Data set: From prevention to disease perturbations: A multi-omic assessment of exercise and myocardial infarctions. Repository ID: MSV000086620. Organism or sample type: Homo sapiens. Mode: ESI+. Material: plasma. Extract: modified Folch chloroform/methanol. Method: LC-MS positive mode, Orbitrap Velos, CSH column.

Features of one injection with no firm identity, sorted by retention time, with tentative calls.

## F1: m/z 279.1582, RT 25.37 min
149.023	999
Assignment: Likely formula C16H22O4 ([M+H]+, ion C16H23O4+). Likely class: Benzene and substituted derivatives. This scan alone may not settle the call. (p = 0.81).
Possible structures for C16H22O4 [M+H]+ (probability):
  Dibutyl phthalate, CCCCOC(=O)c1ccccc1C(=O)OCCCC, p=25%
  Diisobutyl phthalate, CC(C)COC(=O)c1ccccc1C(=O)OCC(C)C, p=7%
  Octyl hydrogen phthalate, CCCCCCCCOC(=O)c1ccccc1C(=O)O, p=5%
  not listed, p=63%
Peak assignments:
  m/z 149.023 C8H5O3+

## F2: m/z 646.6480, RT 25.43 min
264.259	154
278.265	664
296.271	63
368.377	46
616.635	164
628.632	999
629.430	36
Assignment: Ion formula probably C43H84NO2+. This scan alone may not settle the call.

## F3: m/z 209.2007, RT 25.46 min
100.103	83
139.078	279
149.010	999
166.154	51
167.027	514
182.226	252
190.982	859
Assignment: Ion formula C13H25N2+; adduct and structure open. This scan alone may not settle the call. Much of the strong signal is not assigned to this ion.

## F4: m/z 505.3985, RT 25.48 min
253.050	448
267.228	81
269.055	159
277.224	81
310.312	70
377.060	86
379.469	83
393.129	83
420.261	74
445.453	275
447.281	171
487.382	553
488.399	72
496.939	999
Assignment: Ion formula probably C30H53N2O4+.

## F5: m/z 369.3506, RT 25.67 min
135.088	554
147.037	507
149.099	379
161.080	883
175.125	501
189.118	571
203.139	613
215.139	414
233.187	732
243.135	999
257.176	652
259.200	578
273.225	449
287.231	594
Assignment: Ion formula C27H45+; adduct and structure open. This scan alone may not settle the call. Much of the strong signal is not assigned to this ion.

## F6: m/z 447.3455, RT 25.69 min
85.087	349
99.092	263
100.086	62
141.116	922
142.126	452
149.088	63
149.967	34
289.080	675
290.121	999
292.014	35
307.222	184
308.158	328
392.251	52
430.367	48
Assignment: Ion formula probably C28H47O4+. This scan alone may not settle the call. Much of the strong signal is not assigned to this ion.

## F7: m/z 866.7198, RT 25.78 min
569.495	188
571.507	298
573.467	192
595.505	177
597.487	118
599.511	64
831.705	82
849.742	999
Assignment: Ion formula probably C55H96NO6+. Much of the strong signal is not assigned to this ion.

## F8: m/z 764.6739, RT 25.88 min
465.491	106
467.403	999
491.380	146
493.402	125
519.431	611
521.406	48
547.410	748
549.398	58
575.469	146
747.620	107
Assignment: Ion formula C47H90NO6+; adduct and structure open. Much of the strong signal is not assigned to this ion.

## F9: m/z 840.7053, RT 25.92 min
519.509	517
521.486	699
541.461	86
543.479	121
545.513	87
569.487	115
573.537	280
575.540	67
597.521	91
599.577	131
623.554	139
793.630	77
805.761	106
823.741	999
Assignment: Ion formula probably C53H94NO6+. Much of the strong signal is not assigned to this ion.

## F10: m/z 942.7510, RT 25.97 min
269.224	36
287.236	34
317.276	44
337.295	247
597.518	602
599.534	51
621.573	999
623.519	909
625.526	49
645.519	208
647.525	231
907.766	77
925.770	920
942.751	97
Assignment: Ion formula probably C61H100NO6+.

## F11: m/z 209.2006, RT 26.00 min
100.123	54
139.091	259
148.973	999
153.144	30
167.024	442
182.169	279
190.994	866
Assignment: Ion formula C13H25N2+; adduct and structure open. This scan alone may not settle the call. Much of the strong signal is not assigned to this ion.

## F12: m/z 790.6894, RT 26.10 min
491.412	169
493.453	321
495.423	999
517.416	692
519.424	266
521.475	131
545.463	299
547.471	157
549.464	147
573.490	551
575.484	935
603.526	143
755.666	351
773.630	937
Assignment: Ion formula probably C49H92NO6+. Much of the strong signal is not assigned to this ion.

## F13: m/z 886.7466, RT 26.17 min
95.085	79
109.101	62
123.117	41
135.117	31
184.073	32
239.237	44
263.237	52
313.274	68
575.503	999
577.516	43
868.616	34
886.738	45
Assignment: Likely formula C55H96O7 ([M+NH4]+, ion C55H100NO7+). Likely class: Glycerolipids. (p = 0.89).
Peak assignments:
  m/z 95.085 C7H11+
  m/z 109.101 C8H13+
  m/z 123.117 C9H15+
  m/z 239.237 C16H31O+
  m/z 263.237 C18H31O+
  m/z 313.274 C19H37O3+
  m/z 575.503 C37H67O4+
  m/z 577.516 C37H69O4+
  m/z 886.738 C55H100NO7+ (precursor)

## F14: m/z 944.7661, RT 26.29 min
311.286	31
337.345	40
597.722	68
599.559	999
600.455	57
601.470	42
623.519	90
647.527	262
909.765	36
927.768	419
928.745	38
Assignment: Ion formula probably C61H102NO6+. Likely class: Glycerolipids. (p = 0.82).
Peak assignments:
  m/z 599.559 C37H75O5+
  m/z 623.519 C45H67O+
  m/z 927.768 C61H101NO5+•

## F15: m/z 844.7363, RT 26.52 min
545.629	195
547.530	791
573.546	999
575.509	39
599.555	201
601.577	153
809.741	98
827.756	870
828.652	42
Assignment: Ion formula C53H98NO6+; adduct and structure open. This scan alone may not settle the call. (p = 0.98).
Peak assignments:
  m/z 573.546 C35H73O5+
  m/z 601.577 C37H77O5+

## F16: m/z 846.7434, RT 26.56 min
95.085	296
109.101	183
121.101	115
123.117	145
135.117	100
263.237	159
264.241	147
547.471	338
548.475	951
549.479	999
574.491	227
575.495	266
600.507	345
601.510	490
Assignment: Ion formula probably C53H98NO6+. The selected precursor is its M+2 isotope peak.

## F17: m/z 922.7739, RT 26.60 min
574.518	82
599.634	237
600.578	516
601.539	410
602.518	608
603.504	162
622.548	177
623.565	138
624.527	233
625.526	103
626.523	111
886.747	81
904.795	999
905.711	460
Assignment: Ion formula C59H102NO6+; adduct and structure open. The selected precursor is its M+2 isotope peak.

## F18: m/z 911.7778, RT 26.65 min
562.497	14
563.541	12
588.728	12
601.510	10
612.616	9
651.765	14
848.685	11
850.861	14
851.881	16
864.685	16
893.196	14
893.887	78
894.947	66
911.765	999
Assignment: Ion formula probably C57H103N2O6+. Another ion of the same compound would help confirm this.

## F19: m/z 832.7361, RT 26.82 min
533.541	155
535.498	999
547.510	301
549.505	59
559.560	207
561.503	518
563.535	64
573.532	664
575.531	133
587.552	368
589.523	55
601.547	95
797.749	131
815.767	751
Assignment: Ion formula C52H98NO6+; adduct and structure open. This scan alone may not settle the call.

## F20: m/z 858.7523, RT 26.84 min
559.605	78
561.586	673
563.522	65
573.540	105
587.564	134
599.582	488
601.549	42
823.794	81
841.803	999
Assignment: Ion formula probably C54H100NO6+. Likely class: Glycerolipids. This scan alone may not settle the call. (p = 0.85).
Peak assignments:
  m/z 587.564 C39H73NO2+•

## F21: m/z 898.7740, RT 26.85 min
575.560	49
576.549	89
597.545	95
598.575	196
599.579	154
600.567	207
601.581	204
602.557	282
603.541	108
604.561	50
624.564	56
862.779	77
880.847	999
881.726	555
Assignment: Ion formula probably C57H102NO6+. The selected precursor is its M+2 isotope peak.

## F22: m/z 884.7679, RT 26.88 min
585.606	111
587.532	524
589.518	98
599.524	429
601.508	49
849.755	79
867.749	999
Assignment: Ion formula probably C56H102NO6+.

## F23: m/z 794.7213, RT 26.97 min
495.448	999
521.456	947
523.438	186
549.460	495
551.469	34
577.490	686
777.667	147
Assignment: Ion formula probably C49H96NO6+.

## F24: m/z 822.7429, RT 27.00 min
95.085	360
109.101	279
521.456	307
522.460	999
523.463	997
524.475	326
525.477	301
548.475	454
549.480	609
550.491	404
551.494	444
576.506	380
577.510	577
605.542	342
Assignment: Ion formula C51H98NO6+; adduct and structure open. The selected precursor is its M+2 isotope peak.

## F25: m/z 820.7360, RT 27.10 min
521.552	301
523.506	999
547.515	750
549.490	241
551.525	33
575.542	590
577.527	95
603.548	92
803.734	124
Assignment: Ion formula C51H98NO6+; adduct and structure open. This scan alone may not settle the call.

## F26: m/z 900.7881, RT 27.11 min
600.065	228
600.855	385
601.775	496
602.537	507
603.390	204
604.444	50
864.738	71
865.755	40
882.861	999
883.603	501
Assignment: Ion formula probably C57H104NO6+. The selected precursor is its M+2 isotope peak.

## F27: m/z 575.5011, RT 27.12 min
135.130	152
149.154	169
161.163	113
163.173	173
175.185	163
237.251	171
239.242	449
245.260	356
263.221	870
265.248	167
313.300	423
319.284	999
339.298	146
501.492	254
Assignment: Ion formula probably C37H67O4+.

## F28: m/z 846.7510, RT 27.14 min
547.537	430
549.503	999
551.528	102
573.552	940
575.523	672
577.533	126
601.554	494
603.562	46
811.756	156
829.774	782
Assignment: Ion formula C53H100NO6+; adduct and structure open. This scan alone may not settle the call.

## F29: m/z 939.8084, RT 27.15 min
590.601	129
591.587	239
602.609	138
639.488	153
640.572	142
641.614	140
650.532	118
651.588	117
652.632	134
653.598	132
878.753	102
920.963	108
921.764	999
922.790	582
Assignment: Ion formula probably C59H107N2O6+. Another ion of the same compound would help confirm this.
